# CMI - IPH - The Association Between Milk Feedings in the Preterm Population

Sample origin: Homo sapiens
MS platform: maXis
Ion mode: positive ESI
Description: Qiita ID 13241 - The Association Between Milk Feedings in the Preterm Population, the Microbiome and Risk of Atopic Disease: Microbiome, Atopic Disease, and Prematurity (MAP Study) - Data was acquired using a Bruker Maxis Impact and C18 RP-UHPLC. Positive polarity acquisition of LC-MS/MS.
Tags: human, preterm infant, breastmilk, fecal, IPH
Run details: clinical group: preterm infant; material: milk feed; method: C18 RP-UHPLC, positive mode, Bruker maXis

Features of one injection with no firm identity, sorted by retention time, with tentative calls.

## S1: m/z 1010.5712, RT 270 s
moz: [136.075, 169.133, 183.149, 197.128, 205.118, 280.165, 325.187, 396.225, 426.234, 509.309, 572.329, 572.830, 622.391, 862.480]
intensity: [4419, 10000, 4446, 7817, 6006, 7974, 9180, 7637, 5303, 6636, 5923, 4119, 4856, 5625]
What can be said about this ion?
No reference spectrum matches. Formula: undetermined.

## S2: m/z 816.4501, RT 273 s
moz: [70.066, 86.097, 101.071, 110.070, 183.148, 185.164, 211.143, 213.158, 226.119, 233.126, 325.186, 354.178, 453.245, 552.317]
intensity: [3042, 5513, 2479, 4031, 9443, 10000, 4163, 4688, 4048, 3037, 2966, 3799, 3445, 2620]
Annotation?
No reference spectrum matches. Formula: undetermined. Low-mass fragments fit 101.071 C4H9N2O+, 86.097 C5H12N+. Commonly read as 86.097 (leucine or isoleucine immonium), though other structures fit.

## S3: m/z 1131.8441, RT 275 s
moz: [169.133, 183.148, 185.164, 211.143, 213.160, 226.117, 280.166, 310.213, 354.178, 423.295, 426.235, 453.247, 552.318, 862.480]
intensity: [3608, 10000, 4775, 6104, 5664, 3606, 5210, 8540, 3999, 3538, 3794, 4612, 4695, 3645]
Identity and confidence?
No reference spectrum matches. Formula: undetermined.

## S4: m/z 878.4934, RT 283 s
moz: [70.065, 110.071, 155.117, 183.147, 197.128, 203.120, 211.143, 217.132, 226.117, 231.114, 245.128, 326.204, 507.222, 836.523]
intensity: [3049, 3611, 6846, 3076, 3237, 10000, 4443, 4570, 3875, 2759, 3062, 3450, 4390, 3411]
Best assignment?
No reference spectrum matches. Formula: undetermined. Low-mass fragments fit 70.065 C4H8N+. Commonly read as 70.065 (proline immonium), though other structures fit.

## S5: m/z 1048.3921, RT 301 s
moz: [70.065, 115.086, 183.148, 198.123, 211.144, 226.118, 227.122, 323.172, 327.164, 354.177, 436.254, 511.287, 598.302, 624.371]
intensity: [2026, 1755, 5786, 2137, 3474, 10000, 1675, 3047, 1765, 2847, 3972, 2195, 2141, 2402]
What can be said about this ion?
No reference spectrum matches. Formula: undetermined. Low-mass fragments fit 115.086 C5H11N2O+, 70.065 C4H8N+. Commonly read as 70.065 (proline immonium), though other structures fit.

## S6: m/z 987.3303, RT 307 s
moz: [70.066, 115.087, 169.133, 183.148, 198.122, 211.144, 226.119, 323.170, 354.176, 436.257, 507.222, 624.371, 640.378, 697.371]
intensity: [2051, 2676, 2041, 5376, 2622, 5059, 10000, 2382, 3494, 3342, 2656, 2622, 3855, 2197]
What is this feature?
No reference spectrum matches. Formula: undetermined. Low-mass fragments fit 115.087 C5H11N2O+.

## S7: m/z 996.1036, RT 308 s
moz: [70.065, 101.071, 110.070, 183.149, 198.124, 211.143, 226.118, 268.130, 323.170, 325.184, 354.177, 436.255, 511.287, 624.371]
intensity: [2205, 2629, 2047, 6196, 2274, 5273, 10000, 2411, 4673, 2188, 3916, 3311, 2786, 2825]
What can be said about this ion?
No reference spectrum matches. Formula: undetermined. Low-mass fragments fit 110.070 C5H8N3+, 101.071 C4H9N2O+, 70.065 C4H8N+. Commonly read as 110.070 (histidine immonium), 70.065 (proline immonium), though other structures fit.

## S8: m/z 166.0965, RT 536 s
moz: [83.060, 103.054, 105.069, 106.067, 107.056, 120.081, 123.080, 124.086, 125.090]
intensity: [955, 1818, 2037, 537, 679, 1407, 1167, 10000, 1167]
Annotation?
Best ion formula, uncertain: C8H12N3O+. Estimated probability 0.63.
Annotated peaks: 124.086 C6H10N3+; 83.060 C4H7N2+
